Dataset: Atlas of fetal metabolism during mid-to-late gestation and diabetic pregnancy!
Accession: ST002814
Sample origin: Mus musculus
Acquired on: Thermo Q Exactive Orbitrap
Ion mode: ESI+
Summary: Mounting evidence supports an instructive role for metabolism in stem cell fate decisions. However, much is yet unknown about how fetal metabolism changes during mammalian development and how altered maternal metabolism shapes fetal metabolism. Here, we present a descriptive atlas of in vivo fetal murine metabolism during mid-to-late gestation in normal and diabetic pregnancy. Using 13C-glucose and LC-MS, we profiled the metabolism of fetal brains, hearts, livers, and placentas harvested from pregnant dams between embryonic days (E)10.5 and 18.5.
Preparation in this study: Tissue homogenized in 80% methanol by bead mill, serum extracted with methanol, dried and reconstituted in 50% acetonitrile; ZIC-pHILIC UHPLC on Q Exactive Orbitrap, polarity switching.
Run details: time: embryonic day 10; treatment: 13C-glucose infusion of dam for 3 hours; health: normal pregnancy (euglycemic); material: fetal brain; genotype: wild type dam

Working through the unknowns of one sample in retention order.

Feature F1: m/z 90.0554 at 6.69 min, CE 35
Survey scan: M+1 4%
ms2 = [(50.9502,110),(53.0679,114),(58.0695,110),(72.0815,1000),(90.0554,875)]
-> The ion is C3H8NO2+. This scan alone may not settle the call.

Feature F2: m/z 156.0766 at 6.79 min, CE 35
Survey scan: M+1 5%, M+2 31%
ms2 = [(95.0613,74,"C5H7N2+"),(110.0716,1000,"C5H8N3+"),(156.0767,246,"C6H10N3O2+ (precursor)")]
-> Ion C6H10N3O2+, likely [M+H]+ of C6H9N3O2; structure open.
Structure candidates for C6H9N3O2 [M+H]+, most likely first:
  48% histidine, NC(Cc1c[nH]cn1)C(=O)O
  4% 3-(1-Pyrazolyl)-alanine, NC(Cn1cccn1)C(=O)O
  3% Cc1ncc(N)n1CC(=O)O (in silico)
  45% something else

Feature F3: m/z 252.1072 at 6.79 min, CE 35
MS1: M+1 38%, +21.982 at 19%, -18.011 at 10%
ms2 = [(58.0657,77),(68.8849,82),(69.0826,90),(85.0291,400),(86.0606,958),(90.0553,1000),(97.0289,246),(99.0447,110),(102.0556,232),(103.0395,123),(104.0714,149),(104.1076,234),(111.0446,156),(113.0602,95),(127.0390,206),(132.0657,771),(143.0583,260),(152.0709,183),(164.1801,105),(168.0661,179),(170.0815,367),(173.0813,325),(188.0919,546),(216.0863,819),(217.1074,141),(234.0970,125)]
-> Precursor loses H2O to 234.0970, 2 H2O to 216.0863, CH2O2 + H2O to 188.0919, C6H10O5 to 90.0553. Small ions: 132.0657 C5H10NO3+, 113.0602 C6H9O2+, 111.0446 C6H7O2+, 104.1076 C5H14NO+, 104.0714 C4H10NO2+, 103.0395 C4H7O3+, 102.0556 C4H8NO2+, 99.0447 C5H7O2+, 97.0289 C5H5O2+, 90.0553 C3H8NO2+, 86.0606 C4H8NO+, 85.0291 C4H5O2+, 58.0657 C3H8N+.

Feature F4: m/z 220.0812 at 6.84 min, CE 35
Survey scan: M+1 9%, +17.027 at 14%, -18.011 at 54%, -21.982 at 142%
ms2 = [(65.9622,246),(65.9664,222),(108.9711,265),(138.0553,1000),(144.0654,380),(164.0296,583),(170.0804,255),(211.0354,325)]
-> Ion formula probably C8H14NO6+. Some main peaks are unassigned, so the spectrum may be mixed.

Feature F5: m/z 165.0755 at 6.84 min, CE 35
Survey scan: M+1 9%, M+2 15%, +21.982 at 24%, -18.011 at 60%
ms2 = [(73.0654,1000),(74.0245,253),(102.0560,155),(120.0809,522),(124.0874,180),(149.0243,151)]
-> Small ions: 102.0560 C4H8NO2+, 73.0654 C4H9O+.

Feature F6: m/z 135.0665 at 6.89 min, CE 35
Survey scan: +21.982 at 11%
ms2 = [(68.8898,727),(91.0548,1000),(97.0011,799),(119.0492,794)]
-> Ion formula probably C6H7N4+. Some main peaks are unassigned, so the spectrum may be mixed.

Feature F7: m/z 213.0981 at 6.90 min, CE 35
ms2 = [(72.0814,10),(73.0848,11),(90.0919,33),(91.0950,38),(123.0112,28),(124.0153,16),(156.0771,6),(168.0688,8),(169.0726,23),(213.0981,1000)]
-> The ion is C7H18NO4S+. What was isolated is the M+1 isotope of that ion.

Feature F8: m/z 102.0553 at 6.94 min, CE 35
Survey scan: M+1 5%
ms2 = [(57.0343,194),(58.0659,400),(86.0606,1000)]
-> The ion is C4H8NO2+.

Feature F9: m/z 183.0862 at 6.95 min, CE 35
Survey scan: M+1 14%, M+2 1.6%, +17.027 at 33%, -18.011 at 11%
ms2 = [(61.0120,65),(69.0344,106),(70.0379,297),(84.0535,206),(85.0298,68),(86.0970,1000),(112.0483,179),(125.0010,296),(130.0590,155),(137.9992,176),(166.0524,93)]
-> Small ions: 69.0344 C4H5O+.

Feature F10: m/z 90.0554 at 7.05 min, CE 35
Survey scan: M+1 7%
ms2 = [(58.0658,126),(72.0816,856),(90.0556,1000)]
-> Ion formula probably C3H8NO2+. Possibly formed in the source.

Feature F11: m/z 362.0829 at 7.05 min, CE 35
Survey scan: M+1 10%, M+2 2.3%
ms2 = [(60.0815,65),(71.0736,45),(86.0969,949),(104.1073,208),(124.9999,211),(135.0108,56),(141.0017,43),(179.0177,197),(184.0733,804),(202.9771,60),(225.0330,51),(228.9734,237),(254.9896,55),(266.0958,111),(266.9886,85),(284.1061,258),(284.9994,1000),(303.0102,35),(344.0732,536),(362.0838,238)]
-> Candidate ion formulas, none certain: C13H20N3O5S2+ (score 0.16, explains 92%). Precursor loses H2O to 344.0732. Small ions: 104.1073 C5H14NO+, 86.0969 C5H12N+, 60.0815 C3H10N+.

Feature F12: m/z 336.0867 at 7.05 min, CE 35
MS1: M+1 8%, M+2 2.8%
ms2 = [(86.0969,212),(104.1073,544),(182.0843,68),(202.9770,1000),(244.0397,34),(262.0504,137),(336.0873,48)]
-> Candidate ion formulas, none certain: C14H19NNaO5S+ (score 0.27, explains 90%). Small ions: 104.1073 C5H14NO+, 86.0969 C5H12N+.

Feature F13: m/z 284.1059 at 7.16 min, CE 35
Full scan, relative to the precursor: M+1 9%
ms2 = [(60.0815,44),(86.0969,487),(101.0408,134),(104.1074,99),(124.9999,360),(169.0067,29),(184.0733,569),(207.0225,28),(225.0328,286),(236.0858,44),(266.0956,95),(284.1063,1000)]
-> Precursor loses H2O to 266.0956, C3H9N to 225.0328. Small ions: 104.1074 C5H14NO+, 86.0969 C5H12N+, 60.0815 C3H10N+.

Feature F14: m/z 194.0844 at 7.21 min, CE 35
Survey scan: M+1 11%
ms2 = [(58.0658,24,"C3H8N+"),(71.0736,50),(72.0815,550,"C4H10N+"),(87.0444,98,"C4H7O2+"),(123.0112,301,"C3H7O3S+"),(130.0352,28),(135.0444,102),(141.0215,53),(147.0800,81),(194.0847,1000,"C7H16NO3S+ (precursor)")]
-> Ion formula probably C7H16NO3S+.

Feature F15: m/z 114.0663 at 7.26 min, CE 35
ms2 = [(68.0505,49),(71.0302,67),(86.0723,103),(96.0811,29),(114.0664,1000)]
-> Ion C4H8N3O+, likely [M+H]+ of C4H7N3O; structure open.

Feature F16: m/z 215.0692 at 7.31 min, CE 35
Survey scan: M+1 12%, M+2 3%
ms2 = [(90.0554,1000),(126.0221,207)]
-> Candidate ion formulas, none certain: C5H15N2O5S+ (score 0.19, explains 86%). Small ions: 90.0554 C3H8NO2+.
